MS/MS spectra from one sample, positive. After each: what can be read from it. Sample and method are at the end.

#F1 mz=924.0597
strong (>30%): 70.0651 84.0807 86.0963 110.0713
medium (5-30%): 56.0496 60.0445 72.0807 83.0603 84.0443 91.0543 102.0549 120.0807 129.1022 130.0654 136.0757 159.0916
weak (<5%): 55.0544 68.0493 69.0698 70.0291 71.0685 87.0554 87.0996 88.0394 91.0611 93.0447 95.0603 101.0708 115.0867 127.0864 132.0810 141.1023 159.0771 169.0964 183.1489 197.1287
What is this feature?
By mass alone: 129.1022 C6H13N2O+, 110.0713 C5H8N3+, 86.0963 C5H12N+, 84.0807 C5H10N+, 70.0651 C4H8N+. Observed at 4.9 min.

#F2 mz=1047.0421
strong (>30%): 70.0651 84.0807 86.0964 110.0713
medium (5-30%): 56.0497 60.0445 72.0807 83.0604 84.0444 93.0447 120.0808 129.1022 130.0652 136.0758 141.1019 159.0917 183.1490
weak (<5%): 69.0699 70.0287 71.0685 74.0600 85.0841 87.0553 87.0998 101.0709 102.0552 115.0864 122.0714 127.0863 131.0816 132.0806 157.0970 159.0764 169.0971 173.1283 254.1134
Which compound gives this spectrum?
By mass alone: 129.1022 C6H13N2O+, 110.0713 C5H8N3+, 86.0964 C5H12N+, 84.0807 C5H10N+, 70.0651 C4H8N+. Observed at 4.9 min.

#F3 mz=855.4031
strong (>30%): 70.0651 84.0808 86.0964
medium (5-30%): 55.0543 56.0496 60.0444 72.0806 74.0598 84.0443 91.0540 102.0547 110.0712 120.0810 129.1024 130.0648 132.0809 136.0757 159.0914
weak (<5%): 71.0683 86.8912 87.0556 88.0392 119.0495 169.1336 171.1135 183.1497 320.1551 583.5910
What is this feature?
By mass alone: 129.1024 C6H13N2O+, 110.0712 C5H8N3+, 86.0964 C5H12N+, 84.0808 C5H10N+, 70.0651 C4H8N+. Observed at 4.8 min.

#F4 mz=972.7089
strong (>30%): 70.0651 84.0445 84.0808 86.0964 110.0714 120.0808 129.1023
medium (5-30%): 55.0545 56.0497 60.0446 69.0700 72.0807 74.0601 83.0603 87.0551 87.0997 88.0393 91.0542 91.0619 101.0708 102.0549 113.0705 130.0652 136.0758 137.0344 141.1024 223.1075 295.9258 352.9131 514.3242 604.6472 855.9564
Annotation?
By mass alone: 129.1023 C6H13N2O+, 120.0808 C8H10N+, 86.0964 C5H12N+, 84.0808 C5H10N+, 70.0651 C4H8N+. Observed at 4.9 min.

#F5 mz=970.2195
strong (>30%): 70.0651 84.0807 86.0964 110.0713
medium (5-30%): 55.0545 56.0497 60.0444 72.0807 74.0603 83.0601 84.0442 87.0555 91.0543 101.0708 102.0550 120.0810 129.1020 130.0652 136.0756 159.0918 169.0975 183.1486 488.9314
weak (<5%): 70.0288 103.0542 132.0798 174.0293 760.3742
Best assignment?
By mass alone: 110.0713 C5H8N3+, 86.0964 C5H12N+, 84.0807 C5H10N+, 72.0807 C4H10N+, 70.0651 C4H8N+. Observed at 4.8 min.

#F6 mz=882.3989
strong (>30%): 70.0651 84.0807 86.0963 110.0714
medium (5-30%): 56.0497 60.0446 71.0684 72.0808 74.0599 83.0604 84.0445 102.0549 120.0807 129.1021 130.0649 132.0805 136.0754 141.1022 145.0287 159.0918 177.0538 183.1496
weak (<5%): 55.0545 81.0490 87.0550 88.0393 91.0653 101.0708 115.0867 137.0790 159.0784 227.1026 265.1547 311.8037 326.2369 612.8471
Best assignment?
Ion formula probably C48H57N4O12+. The selected precursor is its M+1 isotope peak. Observed at 4.8 min.

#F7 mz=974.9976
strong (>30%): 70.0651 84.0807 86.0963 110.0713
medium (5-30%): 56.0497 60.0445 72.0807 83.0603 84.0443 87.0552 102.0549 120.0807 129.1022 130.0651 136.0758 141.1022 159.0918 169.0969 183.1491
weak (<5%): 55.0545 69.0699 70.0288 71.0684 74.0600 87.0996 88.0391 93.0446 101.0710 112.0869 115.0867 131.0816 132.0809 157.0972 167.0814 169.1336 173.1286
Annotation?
By mass alone: 129.1022 C6H13N2O+, 110.0713 C5H8N3+, 86.0963 C5H12N+, 84.0807 C5H10N+, 70.0651 C4H8N+. Observed at 4.8 min.

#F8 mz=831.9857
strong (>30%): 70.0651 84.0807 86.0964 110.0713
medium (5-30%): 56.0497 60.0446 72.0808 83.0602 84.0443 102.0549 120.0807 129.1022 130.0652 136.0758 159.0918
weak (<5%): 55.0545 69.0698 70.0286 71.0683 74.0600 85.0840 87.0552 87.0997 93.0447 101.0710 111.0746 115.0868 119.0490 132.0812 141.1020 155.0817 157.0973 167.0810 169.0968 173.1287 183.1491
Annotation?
By mass alone: 129.1022 C6H13N2O+, 110.0713 C5H8N3+, 86.0964 C5H12N+, 84.0807 C5H10N+, 70.0651 C4H8N+. Observed at 4.9 min.

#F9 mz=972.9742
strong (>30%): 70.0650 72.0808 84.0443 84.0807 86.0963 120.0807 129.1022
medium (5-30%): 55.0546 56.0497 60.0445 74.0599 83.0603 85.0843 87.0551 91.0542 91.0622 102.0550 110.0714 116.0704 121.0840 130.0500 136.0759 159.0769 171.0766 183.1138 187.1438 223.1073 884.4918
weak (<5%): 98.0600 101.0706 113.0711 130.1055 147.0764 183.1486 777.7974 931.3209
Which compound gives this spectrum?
By mass alone: 129.1022 C6H13N2O+, 120.0807 C8H10N+, 86.0963 C5H12N+, 84.0807 C5H10N+, 70.0650 C4H8N+. Observed at 4.8 min.

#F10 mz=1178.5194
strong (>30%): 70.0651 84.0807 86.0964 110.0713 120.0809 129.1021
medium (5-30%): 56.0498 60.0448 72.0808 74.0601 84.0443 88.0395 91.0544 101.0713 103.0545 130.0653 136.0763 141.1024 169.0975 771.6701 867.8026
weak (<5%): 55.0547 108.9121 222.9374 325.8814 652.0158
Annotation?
By mass alone: 120.0809 C8H10N+, 110.0713 C5H8N3+, 86.0964 C5H12N+, 84.0807 C5H10N+, 70.0651 C4H8N+. Observed at 4.9 min.

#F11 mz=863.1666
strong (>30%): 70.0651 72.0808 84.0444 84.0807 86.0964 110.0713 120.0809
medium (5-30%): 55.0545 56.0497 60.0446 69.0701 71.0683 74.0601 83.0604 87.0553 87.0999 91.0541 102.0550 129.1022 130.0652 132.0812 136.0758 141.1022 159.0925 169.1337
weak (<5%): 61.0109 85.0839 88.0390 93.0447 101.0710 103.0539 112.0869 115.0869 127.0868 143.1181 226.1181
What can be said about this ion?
By mass alone: 110.0713 C5H8N3+, 86.0964 C5H12N+, 84.0807 C5H10N+, 72.0808 C4H10N+, 70.0651 C4H8N+. Observed at 4.9 min.

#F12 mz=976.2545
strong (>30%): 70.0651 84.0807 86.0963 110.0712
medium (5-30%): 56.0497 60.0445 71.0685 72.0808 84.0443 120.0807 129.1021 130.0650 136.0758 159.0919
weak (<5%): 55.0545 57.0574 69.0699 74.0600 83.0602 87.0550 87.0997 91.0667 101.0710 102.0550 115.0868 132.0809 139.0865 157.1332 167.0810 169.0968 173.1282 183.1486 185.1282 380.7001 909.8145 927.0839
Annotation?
By mass alone: 129.1021 C6H13N2O+, 110.0712 C5H8N3+, 86.0963 C5H12N+, 84.0807 C5H10N+, 70.0651 C4H8N+. Observed at 4.9 min.

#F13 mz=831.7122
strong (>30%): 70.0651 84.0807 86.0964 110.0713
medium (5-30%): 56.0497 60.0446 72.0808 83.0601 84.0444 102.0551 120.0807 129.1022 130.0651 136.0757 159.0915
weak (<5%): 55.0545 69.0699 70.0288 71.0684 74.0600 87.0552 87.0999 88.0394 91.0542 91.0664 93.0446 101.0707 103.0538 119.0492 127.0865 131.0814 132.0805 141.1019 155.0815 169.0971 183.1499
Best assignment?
By mass alone: 129.1022 C6H13N2O+, 110.0713 C5H8N3+, 86.0964 C5H12N+, 84.0807 C5H10N+, 70.0651 C4H8N+. Observed at 4.9 min.

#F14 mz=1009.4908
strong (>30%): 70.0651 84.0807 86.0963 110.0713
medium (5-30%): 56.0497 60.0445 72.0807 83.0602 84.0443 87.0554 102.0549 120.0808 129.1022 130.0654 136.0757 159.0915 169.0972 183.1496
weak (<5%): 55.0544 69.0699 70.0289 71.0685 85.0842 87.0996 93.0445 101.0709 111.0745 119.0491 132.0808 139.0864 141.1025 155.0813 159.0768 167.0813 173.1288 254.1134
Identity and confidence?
By mass alone: 129.1022 C6H13N2O+, 110.0713 C5H8N3+, 86.0963 C5H12N+, 84.0807 C5H10N+, 70.0651 C4H8N+. Observed at 4.9 min.

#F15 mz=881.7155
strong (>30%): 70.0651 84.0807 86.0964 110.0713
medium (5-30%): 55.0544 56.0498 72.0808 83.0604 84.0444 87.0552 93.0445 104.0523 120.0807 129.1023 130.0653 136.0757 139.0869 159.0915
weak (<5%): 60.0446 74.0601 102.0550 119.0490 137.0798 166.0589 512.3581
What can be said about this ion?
By mass alone: 110.0713 C5H8N3+, 86.0964 C5H12N+, 84.0807 C5H10N+, 72.0808 C4H10N+, 70.0651 C4H8N+. Observed at 4.8 min.

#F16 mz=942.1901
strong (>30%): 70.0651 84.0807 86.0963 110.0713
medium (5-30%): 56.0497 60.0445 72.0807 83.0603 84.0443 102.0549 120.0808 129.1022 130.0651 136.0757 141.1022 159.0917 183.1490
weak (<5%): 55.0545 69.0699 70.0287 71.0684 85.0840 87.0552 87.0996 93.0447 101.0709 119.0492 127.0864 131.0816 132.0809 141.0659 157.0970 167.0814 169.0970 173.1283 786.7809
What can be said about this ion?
By mass alone: 129.1022 C6H13N2O+, 110.0713 C5H8N3+, 86.0963 C5H12N+, 84.0807 C5H10N+, 70.0651 C4H8N+. Observed at 4.8 min.

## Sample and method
Species: Mus musculus
MS platform: Q Exactive
Preparation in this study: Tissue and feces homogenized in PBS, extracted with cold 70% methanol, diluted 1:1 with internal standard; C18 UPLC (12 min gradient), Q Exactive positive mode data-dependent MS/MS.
Sample: extract: 70% methanol; material: cecum
Title: BAAT knockout mouse metabolome
